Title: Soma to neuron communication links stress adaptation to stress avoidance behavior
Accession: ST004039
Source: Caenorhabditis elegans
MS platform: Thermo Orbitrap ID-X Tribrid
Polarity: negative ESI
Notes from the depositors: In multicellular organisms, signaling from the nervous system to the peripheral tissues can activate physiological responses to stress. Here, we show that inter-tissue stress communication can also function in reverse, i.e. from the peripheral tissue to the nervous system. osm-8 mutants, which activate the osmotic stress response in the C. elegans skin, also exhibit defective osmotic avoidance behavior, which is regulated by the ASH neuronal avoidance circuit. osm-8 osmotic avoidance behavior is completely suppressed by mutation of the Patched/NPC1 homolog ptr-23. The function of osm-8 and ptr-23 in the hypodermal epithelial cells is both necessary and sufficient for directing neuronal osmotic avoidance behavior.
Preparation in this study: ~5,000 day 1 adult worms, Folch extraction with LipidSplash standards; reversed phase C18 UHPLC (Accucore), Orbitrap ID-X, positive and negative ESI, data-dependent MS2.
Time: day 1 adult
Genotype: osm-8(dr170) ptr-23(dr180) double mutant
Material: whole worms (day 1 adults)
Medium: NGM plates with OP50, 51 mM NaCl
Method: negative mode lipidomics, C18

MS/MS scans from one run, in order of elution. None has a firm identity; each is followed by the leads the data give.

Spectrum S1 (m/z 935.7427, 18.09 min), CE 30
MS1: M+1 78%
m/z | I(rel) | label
168.0431 | 69 | C4H11NO4P-
384.2917 | 4 | C25H38NO2-
650.6112 | 47 | C41H80NO4-
651.6118 | 48 | 
861.7054 | 100 | C48H98N2O8P- (loss of C3H6O2)
861.8964 | 8 | 
862.7067 | 21 | 
Interpretation: Ion formula probably C51H104N2O10P-. (p = 0.71)

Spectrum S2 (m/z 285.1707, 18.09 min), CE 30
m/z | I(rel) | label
53.9725 | 22 | 
59.0138 | 100 | C2H3O2-
87.0091 | 32 | C3H3O3-
121.0297 | 62 | C7H5O2-
203.0305 | 20 | 
285.1725 | 24 | C15H25O5- precursor
Interpretation: Ion formula probably C15H25O5-. (p = 0.57) The spectrum may be mixed.

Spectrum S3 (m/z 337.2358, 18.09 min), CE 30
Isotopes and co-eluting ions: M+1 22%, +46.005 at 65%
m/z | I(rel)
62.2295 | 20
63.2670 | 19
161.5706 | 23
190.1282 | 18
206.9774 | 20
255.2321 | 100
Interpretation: Ion formula probably C18H34NaO4-. This ion alone may not settle the call. Much of the strong signal is not assigned to this ion.

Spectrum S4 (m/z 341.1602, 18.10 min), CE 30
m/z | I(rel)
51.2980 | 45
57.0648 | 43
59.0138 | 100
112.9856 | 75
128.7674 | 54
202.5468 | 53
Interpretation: Ion formula probably C17H25O7-. Much of the strong signal is not assigned to this ion. The spectrum may be mixed.

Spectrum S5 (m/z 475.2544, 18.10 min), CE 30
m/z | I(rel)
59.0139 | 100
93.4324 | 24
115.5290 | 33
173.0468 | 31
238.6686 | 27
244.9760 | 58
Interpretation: Ion formula probably C23H39O10-. Much of the strong signal is not assigned to this ion. The spectrum may be mixed.

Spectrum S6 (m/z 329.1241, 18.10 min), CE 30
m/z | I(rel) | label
59.0139 | 100 | C2H3O2-
143.0719 | 21 | C7H11O3-
151.0483 | 20 | 
Interpretation: Ion formula probably C15H21O8-. (p = 0.54) The spectrum may be mixed.

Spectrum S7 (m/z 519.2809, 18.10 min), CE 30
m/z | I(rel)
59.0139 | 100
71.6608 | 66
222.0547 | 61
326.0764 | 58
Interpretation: Ion formula probably C25H43O11-. This ion alone may not settle the call. The spectrum may be mixed.

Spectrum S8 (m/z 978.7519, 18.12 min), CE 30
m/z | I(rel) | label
279.2325 | 100 | C18H31O2-
281.2484 | 52 | C18H33O2-
388.9525 | 5 | 
424.4812 | 5 | 
525.8614 | 5 | 
578.2156 | 5 | 
771.5685 | 5 | 
978.7535 | 37 | C57H105NO9P- precursor
Interpretation: Ion formula probably C57H105NO9P-. (p = 0.69).
Chance of each structure for C57H106NO9P [M-H]-: CCCCCC=CCC=CCCCCCCCC(=O)OC(COC(=O)CCCCCCCC=CCCCCCCCC)COP(=O)(O)OCCNC(=O)CCCCCCCCCCCCCCC 4%; CCCCCC=CCC=CCCCCCCCC(=O)OC(COC(=O)CCCCCCCCCC=CCCCCCC)COP(=O)(O)OCCNC(=O)CCCCCCCCCCCCCCC 3%; CCCCCC=CCC=CCCCCCCCC(=O)OCC(COP(=O)(O)OCCNC(=O)CCCCCCCCCCCCCCC)OC(=O)CCCCCCCCCC=CCCCCCC 3%; something else 90%

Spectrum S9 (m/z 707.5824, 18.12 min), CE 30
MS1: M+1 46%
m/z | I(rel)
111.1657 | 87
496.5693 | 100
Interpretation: Ion formula probably C43H79O7-. This scan alone may not settle the call.

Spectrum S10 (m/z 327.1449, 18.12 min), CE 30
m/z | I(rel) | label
59.0138 | 100 | C2H3O2-
63.7425 | 52 | 
113.0611 | 48 | C6H9O2-
Interpretation: Ion formula probably C16H23O7-. This scan alone may not settle the call. (p = 0.89) The spectrum may be mixed.

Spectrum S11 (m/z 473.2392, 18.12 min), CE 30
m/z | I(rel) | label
59.0138 | 100 | C2H3O2-
74.0708 | 18 | 
87.0091 | 24 | C3H3O3-
87.9862 | 17 | 
288.2764 | 22 | 
326.8694 | 18 | 
Interpretation: Ion formula probably C23H37O10-. This ion alone may not settle the call. (p = 0.62) The spectrum may be mixed.

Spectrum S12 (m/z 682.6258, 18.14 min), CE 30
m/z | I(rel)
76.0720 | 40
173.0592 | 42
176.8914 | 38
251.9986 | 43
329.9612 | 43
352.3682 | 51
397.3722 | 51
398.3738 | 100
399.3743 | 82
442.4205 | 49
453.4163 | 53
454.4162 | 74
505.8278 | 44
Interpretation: Ion formula probably C42H82NO5-. The selected precursor is its M+2 isotope peak. The spectrum may be mixed.

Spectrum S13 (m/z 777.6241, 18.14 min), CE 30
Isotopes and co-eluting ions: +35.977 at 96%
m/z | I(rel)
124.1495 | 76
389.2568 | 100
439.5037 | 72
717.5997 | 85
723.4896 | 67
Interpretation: Ion formula probably C47H85O8-. Much of the strong signal is not assigned to this ion.

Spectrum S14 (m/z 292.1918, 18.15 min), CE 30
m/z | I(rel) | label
59.0139 | 47 | C2H3O2-
61.9884 | 59 | 
64.0382 | 35 | 
105.0338 | 36 | C7H5O-
193.1588 | 72 | C13H21O- (loss of C4H5NO2)
248.2023 | 100 | C16H26NO- (loss of CO2)
Interpretation: Ion formula C17H26NO3-; adduct and structure open. This scan alone may not settle the call. (p = 0.94)

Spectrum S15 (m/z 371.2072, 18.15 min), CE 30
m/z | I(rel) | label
59.0141 | 100 | C2H3O2-
82.8993 | 41 | 
87.0090 | 41 | C3H3O3-
145.3979 | 40 | 
Interpretation: Ion formula C19H31O7-; adduct and structure open. (p = 0.97) The spectrum may be mixed.
